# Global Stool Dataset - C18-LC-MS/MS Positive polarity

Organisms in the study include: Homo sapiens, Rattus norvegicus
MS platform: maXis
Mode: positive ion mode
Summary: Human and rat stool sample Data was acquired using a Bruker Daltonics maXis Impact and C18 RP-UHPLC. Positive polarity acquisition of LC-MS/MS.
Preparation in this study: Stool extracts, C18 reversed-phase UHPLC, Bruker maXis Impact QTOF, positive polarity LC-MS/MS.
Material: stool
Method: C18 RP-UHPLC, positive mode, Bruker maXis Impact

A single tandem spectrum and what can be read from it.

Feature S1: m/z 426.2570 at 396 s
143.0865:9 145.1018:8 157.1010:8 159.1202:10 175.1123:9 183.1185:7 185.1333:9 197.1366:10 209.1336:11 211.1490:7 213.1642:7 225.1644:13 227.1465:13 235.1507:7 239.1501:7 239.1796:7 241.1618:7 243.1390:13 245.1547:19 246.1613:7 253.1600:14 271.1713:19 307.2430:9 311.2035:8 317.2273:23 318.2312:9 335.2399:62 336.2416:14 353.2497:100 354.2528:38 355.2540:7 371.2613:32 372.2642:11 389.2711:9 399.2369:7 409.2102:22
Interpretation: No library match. No formula scored well. By mass alone: 157.1010 C12H13+, 145.1018 C11H13+.
